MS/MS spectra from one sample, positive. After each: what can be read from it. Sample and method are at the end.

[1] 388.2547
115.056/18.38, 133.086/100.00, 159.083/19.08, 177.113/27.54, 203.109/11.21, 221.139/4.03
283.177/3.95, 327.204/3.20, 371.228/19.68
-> [M+NH4]+ of C16H34O9, probably Octaethylene glycol, OCCOCCOCCOCCOCCOCCOCCOCCO. Likely class: Organooxygen compounds. (p = 0.89). RT 146 s.
Structure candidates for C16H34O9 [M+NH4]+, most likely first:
- Octaethylene glycol, OCCOCCOCCOCCOCCOCCOCCOCCO 0.89
- not listed 0.11
Peak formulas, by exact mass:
- m/z 133.086 C6H13O3+
- m/z 177.113 C8H17O4+
- m/z 371.228 C16H35O9+ loss of NH3

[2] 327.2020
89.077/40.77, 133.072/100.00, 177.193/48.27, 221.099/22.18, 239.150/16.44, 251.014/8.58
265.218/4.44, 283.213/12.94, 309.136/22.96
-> The ion is C14H31O8+. A better scan would help confirm this. Some main peaks are unassigned, so the spectrum may be mixed. RT 148 s.

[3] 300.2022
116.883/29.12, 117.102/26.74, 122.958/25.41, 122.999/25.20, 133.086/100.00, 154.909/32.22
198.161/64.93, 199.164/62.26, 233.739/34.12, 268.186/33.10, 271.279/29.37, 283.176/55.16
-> Tentative composition C12H30NO7+. A better scan would help confirm this. RT 152 s.

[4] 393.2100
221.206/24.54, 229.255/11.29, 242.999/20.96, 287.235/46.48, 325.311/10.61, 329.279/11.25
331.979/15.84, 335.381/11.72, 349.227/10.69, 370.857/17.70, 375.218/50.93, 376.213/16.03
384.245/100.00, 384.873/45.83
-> Tentative composition C16H34NaO9+. Another ion of the same compound would help confirm this. Some main peaks are unassigned, so the spectrum may be mixed. RT 153 s.

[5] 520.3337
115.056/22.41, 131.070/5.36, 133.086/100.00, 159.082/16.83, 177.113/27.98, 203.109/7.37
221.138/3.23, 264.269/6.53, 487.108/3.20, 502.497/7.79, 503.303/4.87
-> [M+NH4]+ of C22H46O12, probably undecaethylene glycol, OCCOCCOCCOCCOCCOCCOCCOCCOCCOCCOCCO. Likely class: Organooxygen compounds. (p = 0.80). RT 153 s.
Structure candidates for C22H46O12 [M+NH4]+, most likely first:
- undecaethylene glycol, OCCOCCOCCOCCOCCOCCOCCOCCOCCOCCOCCO 0.80
- not listed 0.20
Peak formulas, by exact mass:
- m/z 131.070 C6H11O3+
- m/z 133.086 C6H13O3+
- m/z 177.113 C8H17O4+
- m/z 264.269 C18H34N+

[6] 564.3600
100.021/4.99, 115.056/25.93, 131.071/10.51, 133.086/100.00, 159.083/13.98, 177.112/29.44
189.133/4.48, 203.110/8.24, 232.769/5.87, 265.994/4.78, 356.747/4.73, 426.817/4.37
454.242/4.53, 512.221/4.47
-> [M+NH4]+ of C24H50O13, probably dodecaethylene glycol, OCCOCCOCCOCCOCCOCCOCCOCCOCCOCCOCCOCCO. Likely class: Organooxygen compounds. (p = 0.73). RT 155 s.
Structure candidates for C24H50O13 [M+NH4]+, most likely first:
- dodecaethylene glycol, OCCOCCOCCOCCOCCOCCOCCOCCOCCOCCOCCOCCO 0.73
- not listed 0.27
Peak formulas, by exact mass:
- m/z 131.071 C6H11O3+
- m/z 133.086 C6H13O3+
- m/z 177.112 C8H17O4+

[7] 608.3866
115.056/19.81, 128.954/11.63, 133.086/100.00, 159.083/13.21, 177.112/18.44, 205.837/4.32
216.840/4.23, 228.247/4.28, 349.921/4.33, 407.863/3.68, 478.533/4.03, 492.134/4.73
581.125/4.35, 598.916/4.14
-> [M+NH4]+ of C26H54O14, probably HO-PEG13-OH, OCCOCCOCCOCCOCCOCCOCCOCCOCCOCCOCCOCCOCCO. A better scan would help confirm this. (p = 0.73). RT 155 s.
Structure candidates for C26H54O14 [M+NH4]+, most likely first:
- HO-PEG13-OH, OCCOCCOCCOCCOCCOCCOCCOCCOCCOCCOCCOCCOCCO 0.73
- not listed 0.27
Peak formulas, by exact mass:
- m/z 133.086 C6H13O3+
- m/z 177.112 C8H17O4+

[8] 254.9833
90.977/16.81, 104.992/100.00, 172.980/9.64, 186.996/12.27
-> Reads as salt cluster ion (C5H7O6Na4+). (p = 0.97). RT 158 s.

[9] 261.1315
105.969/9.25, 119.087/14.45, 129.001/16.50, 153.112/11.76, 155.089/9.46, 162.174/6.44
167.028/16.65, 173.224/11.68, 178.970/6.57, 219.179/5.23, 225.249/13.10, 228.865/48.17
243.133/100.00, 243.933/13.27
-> Tentative composition C10H22NaO6+. A better scan would help confirm this. Some main peaks are unassigned, so the spectrum may be mixed. RT 159 s.

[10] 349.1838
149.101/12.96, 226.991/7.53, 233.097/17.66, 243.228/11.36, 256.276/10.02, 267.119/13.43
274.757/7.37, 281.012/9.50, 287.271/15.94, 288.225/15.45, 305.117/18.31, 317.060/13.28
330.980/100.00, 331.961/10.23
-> The ion is C14H30NaO8+. Another ion of the same compound would help confirm this. Some main peaks are unassigned, so the spectrum may be mixed. RT 162 s.

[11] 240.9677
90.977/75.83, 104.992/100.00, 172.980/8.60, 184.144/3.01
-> Reads as salt cluster ion (C4H5O6Na4+). (p = 0.97). RT 163 s.

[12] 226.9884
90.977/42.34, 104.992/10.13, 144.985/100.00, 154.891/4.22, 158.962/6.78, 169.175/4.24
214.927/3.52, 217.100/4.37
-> Likely inorganic or metal-containing ion. (p = 0.80). RT 164 s.

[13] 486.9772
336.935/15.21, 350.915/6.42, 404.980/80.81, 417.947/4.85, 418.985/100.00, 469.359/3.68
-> Reads as salt cluster ion (C10H12O10F3Na6+). A better scan would help confirm this. (p = 0.76). RT 165 s.

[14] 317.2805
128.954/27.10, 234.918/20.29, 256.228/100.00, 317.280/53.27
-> Likely formula C17H36N2O3 ([M+H]+, ion C17H37N2O3+). A better scan would help confirm this. (p = 0.72). RT 168 s.
Structure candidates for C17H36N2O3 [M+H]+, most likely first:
- O=C(CCCCCCCCCCCO)NCCCNCCO (in silico) 0.06
- CCCCCCCCCC(O)CC(=O)NCCCNCCO (in silico) 0.06
- not listed 0.88
Peak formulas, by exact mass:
- m/z 256.228 C15H30NO2+ loss of C2H7NO
- m/z 317.280 precursor

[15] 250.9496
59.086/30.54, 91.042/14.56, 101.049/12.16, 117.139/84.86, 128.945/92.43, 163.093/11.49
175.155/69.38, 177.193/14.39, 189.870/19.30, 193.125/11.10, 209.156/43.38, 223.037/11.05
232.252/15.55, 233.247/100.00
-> Tentative composition C7H2Cl2N4NaO+. A better scan would help confirm this. Some main peaks are unassigned, so the spectrum may be mixed. RT 170 s.

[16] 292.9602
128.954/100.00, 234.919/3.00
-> Likely inorganic or metal-containing ion. (p = 0.65). RT 171 s.

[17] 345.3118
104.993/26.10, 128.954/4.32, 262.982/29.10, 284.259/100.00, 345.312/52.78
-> Ranked ion formulas (unconfirmed): C19H41N2O3+ (34% of fragment height). RT 172 s.

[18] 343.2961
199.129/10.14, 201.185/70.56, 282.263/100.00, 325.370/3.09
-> Tentative composition C19H39N2O3+. Some main peaks are unassigned, so the spectrum may be mixed. RT 174 s.

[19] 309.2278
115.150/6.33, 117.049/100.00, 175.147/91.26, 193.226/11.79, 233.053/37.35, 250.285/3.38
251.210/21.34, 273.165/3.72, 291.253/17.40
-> Tentative composition C15H33O6+. A better scan would help confirm this. Some main peaks are unassigned, so the spectrum may be mixed. RT 179 s.

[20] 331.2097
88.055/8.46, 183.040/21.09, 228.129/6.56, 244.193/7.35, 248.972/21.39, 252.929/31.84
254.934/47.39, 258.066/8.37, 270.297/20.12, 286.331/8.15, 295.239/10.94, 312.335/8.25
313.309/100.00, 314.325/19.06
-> The ion is C15H32NaO6+. Another ion of the same compound would help confirm this. Some main peaks are unassigned, so the spectrum may be mixed. RT 179 s.

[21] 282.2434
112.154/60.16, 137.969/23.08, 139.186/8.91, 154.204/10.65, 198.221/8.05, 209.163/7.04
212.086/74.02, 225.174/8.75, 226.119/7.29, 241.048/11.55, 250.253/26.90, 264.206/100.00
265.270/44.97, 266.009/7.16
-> Tentative composition C17H32NO2+. Some main peaks are unassigned, so the spectrum may be mixed. RT 185 s.

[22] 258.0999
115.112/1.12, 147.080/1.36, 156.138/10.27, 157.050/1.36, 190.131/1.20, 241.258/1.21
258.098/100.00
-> By mass alone: 115.112 C7H15O+. RT 187 s.

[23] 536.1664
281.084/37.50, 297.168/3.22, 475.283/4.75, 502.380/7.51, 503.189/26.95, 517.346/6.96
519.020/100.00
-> Likely siloxane background ion. A better scan would help confirm this. (p = 0.93). RT 190 s.

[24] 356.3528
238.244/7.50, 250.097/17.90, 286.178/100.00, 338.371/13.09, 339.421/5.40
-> The ion is C22H46NO2+. Some main peaks are unassigned, so the spectrum may be mixed. RT 197 s.

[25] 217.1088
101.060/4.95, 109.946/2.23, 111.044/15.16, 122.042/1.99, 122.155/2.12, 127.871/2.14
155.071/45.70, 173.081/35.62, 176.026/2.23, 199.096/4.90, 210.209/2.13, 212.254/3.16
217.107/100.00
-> By mass alone: 173.081 C8H13O4+, 155.071 C8H11O3+, 111.044 C6H7O2+, 101.060 C5H9O2+. RT 197 s.

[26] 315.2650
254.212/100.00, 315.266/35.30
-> Ranked ion formulas (unconfirmed): C17H35N2O3+ (76% of fragment height). RT 200 s.

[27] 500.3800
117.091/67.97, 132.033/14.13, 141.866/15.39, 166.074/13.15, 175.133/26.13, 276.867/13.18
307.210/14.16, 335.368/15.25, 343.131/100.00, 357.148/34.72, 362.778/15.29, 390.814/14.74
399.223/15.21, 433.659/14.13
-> Tentative composition C24H54NO9+. RT 205 s.

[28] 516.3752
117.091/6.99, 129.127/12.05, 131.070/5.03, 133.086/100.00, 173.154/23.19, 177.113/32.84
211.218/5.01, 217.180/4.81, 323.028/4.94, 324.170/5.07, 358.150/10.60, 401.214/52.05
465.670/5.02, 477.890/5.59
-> By mass alone: 173.154 C10H21O2+, 133.086 C6H13O3+, 131.070 C6H11O3+, 129.127 C8H17O+, 117.091 C6H13O2+. RT 207 s.

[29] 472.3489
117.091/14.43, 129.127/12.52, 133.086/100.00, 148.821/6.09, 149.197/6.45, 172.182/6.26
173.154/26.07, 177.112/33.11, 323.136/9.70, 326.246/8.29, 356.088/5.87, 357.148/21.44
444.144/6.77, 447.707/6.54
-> [M+NH4]+ of C22H46O9; best candidate, uncertain: CCCCCCOCCOCCOCCOCCOCCOCCOCCOCCO. Likely class: Organooxygen compounds. (p = 0.61). RT 208 s.
Structure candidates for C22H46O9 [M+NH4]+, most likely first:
- CCCCCCOCCOCCOCCOCCOCCOCCOCCOCCO 0.61
- CCC(C)CCOCCOCCOCCOCCOCCOCCOCCOCCO 0.08
- not listed 0.31
Peak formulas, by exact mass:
- m/z 117.091 C6H13O2+
- m/z 129.127 C8H17O+
- m/z 133.086 C6H13O3+
- m/z 173.154 C10H21O2+
- m/z 177.112 C8H17O4+

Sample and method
Species: Homo sapiens
MS platform: LTQ Orbitrap Velos
Sample: material: cells; treatment: viral protein ORF3a plasmid; time: 48 h; strain: HEK293T
Title: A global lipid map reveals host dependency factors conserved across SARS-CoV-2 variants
